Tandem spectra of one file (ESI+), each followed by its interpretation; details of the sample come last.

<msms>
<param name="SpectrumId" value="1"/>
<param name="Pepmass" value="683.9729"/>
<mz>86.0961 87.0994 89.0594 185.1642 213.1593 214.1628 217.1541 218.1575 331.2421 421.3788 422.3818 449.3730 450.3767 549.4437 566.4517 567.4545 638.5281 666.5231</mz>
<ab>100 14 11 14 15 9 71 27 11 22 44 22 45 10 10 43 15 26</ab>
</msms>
Low-mass fragments fit 89.0594 C4H9O2+, 86.0961 C5H12N+. Commonly read as 86.0961 (leucine or isoleucine immonium), though other structures fit. tR 3.9 min. Collision energy 35.

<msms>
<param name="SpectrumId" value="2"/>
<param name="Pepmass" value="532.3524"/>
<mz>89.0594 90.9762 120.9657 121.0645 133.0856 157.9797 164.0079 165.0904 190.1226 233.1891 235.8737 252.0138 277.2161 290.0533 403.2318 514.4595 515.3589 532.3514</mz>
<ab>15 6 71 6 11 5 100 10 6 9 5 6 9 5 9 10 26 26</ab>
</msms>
Composition C29H52NNaO4P+; not identified further. This ion alone may not settle the call. The spectrum may be mixed. tR 3.9 min. Collision energy 35.

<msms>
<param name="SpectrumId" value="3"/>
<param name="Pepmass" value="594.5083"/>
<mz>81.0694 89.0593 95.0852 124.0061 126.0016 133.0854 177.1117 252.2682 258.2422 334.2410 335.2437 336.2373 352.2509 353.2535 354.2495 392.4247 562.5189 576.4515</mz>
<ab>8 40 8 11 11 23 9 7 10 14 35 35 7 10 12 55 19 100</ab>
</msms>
Best ion formula, uncertain: C36H68NO5+. This ion alone may not settle the call. The spectrum may be mixed. tR 3.9 min. Collision energy 35.

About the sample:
Organism: Homo sapiens
Instrument: Obitrap ID-X Tribrid
Study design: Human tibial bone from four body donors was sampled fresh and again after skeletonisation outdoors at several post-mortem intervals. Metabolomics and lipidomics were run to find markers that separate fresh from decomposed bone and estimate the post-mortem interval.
Clinical group: deceased body donor
Time: 219 days post-mortem
Decomposition stage: Skeletonised
Method: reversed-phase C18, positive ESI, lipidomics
Material: tibial bone
Study: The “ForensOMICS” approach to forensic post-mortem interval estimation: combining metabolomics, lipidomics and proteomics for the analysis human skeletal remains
